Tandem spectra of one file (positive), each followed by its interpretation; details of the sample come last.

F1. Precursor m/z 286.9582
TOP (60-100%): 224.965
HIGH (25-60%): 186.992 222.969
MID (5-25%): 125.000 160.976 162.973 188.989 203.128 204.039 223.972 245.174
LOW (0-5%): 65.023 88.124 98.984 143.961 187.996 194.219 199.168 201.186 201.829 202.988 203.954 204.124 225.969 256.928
Tentative composition C6H13Cl3O4P+. What was isolated is the M+2 isotope of that ion. Elutes at 26.8 min.

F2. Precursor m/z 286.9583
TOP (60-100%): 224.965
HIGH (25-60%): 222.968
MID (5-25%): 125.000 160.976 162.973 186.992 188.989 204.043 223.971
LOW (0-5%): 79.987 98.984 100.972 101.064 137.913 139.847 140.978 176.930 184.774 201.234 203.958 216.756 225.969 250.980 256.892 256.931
Reads as inorganic or metal-containing ion. Elutes at 26.2 min.

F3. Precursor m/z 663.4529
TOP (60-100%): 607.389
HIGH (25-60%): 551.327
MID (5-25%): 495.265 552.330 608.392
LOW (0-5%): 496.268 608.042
Composition C42H64O4P+; not identified further. Elutes at 32.3 min.

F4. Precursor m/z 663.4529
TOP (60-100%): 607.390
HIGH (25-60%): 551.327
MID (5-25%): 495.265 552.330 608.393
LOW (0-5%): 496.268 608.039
[M+H]+ of C42H63O4P; probably Tris(2,4-di-tert-butylphenyl)phosphate, CC(C)(C)c1ccc(OP(=O)(Oc2ccc(C(C)(C)C)cc2C(C)(C)C)Oc2ccc(C(C)(C)C)cc2C(C)(C)C)c(C(C)(C)C)c1 or a near isomer. Class: Organic phosphoric acids and derivatives. Elutes at 32.1 min.
Candidates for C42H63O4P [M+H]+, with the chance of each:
Tris(2,4-di-tert-butylphenyl)phosphate, CC(C)(C)c1ccc(OP(=O)(Oc2ccc(C(C)(C)C)cc2C(C)(C)C)Oc2ccc(C(C)(C)C)cc2C(C)(C)C)c(C(C)(C)C)c1 44%
none of these 56%
Annotated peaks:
495.265: C30H40O4P+
551.327: C34H48O4P+
607.390: C38H56O4P+ loss of C4H8

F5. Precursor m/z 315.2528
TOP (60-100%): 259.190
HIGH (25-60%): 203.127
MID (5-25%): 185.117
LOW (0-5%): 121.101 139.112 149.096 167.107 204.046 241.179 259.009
[M+H]+ of C18H34O4, probably Dibutyl sebacate, CCCCOC(=O)CCCCCCCCC(=O)OCCCC. Class: Fatty Acyls. Elutes at 30.4 min.
Candidates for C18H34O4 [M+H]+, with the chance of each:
Dibutyl sebacate, CCCCOC(=O)CCCCCCCCC(=O)OCCCC 87%
none of these 13%
Annotated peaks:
185.117: C10H17O3+
203.127: C10H19O4+
259.190: C14H27O4+ from *OC(=O)CCCCCCCCC(=O)OCCCC

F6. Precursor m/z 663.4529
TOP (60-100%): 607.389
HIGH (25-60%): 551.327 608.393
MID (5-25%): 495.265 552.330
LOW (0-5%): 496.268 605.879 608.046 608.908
[M+H]+ of C42H63O4P; probably Tris(2,4-di-tert-butylphenyl)phosphate, CC(C)(C)c1ccc(OP(=O)(Oc2ccc(C(C)(C)C)cc2C(C)(C)C)Oc2ccc(C(C)(C)C)cc2C(C)(C)C)c(C(C)(C)C)c1 or a near isomer. Class: Organic phosphoric acids and derivatives. Elutes at 32.0 min.
Candidates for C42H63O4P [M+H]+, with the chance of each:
Tris(2,4-di-tert-butylphenyl)phosphate, CC(C)(C)c1ccc(OP(=O)(Oc2ccc(C(C)(C)C)cc2C(C)(C)C)Oc2ccc(C(C)(C)C)cc2C(C)(C)C)c(C(C)(C)C)c1 44%
none of these 56%
Annotated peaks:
495.265: C30H40O4P+
551.327: C34H48O4P+
607.389: C38H56O4P+ loss of C4H8

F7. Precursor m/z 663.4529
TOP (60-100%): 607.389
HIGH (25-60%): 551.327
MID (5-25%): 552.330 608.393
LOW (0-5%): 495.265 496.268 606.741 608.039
Composition C42H64O4P+; not identified further. Elutes at 31.4 min.

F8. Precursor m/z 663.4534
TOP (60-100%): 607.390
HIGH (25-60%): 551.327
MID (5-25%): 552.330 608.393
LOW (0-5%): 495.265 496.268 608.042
[M+H]+ of C42H63O4P; probably Tris(2,4-di-tert-butylphenyl)phosphate, CC(C)(C)c1ccc(OP(=O)(Oc2ccc(C(C)(C)C)cc2C(C)(C)C)Oc2ccc(C(C)(C)C)cc2C(C)(C)C)c(C(C)(C)C)c1 or a near isomer. Class: Organic phosphoric acids and derivatives. Elutes at 31.1 min.
Candidates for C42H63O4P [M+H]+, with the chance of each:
Tris(2,4-di-tert-butylphenyl)phosphate, CC(C)(C)c1ccc(OP(=O)(Oc2ccc(C(C)(C)C)cc2C(C)(C)C)Oc2ccc(C(C)(C)C)cc2C(C)(C)C)c(C(C)(C)C)c1 44%
none of these 56%
Annotated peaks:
495.265: C30H40O4P+
551.327: C34H48O4P+
607.390: C38H56O4P+ loss of C4H8

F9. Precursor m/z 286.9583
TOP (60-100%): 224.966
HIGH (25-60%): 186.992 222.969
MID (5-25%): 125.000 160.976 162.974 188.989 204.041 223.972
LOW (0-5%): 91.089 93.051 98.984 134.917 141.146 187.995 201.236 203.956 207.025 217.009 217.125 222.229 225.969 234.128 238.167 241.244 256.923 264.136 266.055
Tentative composition C6H13Cl3O4P+. What was isolated is the M+2 isotope of that ion. Elutes at 26.5 min.

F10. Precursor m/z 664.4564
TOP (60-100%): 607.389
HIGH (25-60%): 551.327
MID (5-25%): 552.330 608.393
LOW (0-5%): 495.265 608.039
Tentative composition C42H64O4P+. What was isolated is the M+1 isotope of that ion. Elutes at 31.0 min.

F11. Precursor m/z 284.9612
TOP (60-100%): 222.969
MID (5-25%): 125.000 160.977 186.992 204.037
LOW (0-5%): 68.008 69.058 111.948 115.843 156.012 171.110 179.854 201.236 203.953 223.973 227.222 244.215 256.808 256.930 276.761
[M+H]+ of C6H12Cl3O4P; a weak lead is Tris(2-chloroethyl) phosphate, O=P(OCCCl)(OCCCl)OCCCl or something close to it. Elutes at 27.4 min.
Candidates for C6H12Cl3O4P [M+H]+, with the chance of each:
Tris(2-chloroethyl) phosphate, O=P(OCCCl)(OCCCl)OCCCl 42%
none of these 58%

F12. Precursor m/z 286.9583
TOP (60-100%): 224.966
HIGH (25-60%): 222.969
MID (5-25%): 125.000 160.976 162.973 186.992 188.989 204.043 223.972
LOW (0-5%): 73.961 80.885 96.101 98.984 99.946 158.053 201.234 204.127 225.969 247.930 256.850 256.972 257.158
Composition C6H13Cl3O4P+; not identified further. What was isolated is the M+2 isotope of that ion. Elutes at 26.1 min.

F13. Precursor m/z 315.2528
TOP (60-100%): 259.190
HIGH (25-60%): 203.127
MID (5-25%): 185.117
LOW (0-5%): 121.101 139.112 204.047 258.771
[M+H]+ of C18H34O4, probably Dibutyl sebacate, CCCCOC(=O)CCCCCCCCC(=O)OCCCC. Class: Fatty Acyls. Elutes at 30.5 min.
Candidates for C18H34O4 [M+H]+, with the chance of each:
Dibutyl sebacate, CCCCOC(=O)CCCCCCCCC(=O)OCCCC 87%
none of these 13%
Annotated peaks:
185.117: C10H17O3+
203.127: C10H19O4+
259.190: C14H27O4+ from *OC(=O)CCCCCCCCC(=O)OCCCC

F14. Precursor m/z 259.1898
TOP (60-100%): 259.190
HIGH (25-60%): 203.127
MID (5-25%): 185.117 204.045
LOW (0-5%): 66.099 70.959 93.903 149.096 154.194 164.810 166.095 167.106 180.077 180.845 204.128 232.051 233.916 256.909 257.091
C14H27O4+; most likely C14H26O4 as [M+H]+. No structure assigned. A better scan would help confirm this. Elutes at 30.4 min.
Candidates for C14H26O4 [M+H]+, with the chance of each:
dibutyladipate, CCCCOC(=O)CCCCC(=O)OCCCC 8%
Diisobutyl adipate, CC(C)COC(=O)CCCCC(=O)OCC(C)C 4%
10-butoxy-10-oxodecanoic acid, CCCCOC(=O)CCCCCCCCC(=O)O (in silico) 3%
none of these 85%
Annotated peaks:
185.117: C10H17O3+ loss of C4H10O
203.127: C10H19O4+ loss of C4H8
259.190: precursor

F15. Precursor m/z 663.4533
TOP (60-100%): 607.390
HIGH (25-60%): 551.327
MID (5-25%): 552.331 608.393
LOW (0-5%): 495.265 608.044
[M+H]+ of C42H63O4P; probably Tris(2,4-di-tert-butylphenyl)phosphate, CC(C)(C)c1ccc(OP(=O)(Oc2ccc(C(C)(C)C)cc2C(C)(C)C)Oc2ccc(C(C)(C)C)cc2C(C)(C)C)c(C(C)(C)C)c1 or a near isomer. Class: Organic phosphoric acids and derivatives. Elutes at 30.7 min.
Candidates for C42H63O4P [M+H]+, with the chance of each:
Tris(2,4-di-tert-butylphenyl)phosphate, CC(C)(C)c1ccc(OP(=O)(Oc2ccc(C(C)(C)C)cc2C(C)(C)C)Oc2ccc(C(C)(C)C)cc2C(C)(C)C)c(C(C)(C)C)c1 44%
none of these 56%
Annotated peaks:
551.327: C34H48O4P+
607.390: C38H56O4P+ loss of C4H8

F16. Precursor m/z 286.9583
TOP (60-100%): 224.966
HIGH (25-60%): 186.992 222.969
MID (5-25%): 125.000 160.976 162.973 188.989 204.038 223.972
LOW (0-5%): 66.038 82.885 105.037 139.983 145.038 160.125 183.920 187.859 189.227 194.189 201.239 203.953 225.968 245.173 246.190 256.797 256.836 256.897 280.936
Tentative composition C6H13Cl3O4P+. What was isolated is the M+2 isotope of that ion. Elutes at 26.7 min.

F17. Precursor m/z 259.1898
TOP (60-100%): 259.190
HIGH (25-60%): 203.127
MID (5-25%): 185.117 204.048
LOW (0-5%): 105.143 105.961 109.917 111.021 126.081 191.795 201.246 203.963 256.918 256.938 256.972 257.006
Tentative composition C14H27O4+. A better scan would help confirm this. Elutes at 30.5 min.
Annotated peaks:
185.117: C10H17O3+ loss of C4H10O
203.127: C10H19O4+ loss of C4H8
259.190: precursor

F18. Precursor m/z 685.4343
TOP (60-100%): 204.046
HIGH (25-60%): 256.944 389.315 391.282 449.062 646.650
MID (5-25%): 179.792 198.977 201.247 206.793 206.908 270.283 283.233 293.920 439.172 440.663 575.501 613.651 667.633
Tentative composition C42H63NaO4P+. This ion alone may not settle the call. Some main peaks are unassigned, so the spectrum may be mixed. Elutes at 31.0 min.

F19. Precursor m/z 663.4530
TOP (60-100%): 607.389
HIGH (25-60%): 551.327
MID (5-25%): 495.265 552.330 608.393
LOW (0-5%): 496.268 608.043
[M+H]+ of C42H63O4P; probably Tris(2,4-di-tert-butylphenyl)phosphate, CC(C)(C)c1ccc(OP(=O)(Oc2ccc(C(C)(C)C)cc2C(C)(C)C)Oc2ccc(C(C)(C)C)cc2C(C)(C)C)c(C(C)(C)C)c1 or a near isomer. Class: Organic phosphoric acids and derivatives. Elutes at 32.4 min.
Candidates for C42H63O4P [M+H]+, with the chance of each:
Tris(2,4-di-tert-butylphenyl)phosphate, CC(C)(C)c1ccc(OP(=O)(Oc2ccc(C(C)(C)C)cc2C(C)(C)C)Oc2ccc(C(C)(C)C)cc2C(C)(C)C)c(C(C)(C)C)c1 44%
none of these 56%
Annotated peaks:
495.265: C30H40O4P+
551.327: C34H48O4P+
607.389: C38H56O4P+ loss of C4H8

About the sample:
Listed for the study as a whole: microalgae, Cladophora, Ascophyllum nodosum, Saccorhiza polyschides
MS platform: LTQ Orbitrap
Strain: CCAP 66-4
Extract: ethyl acetate
Material: microalgal culture extract
Study: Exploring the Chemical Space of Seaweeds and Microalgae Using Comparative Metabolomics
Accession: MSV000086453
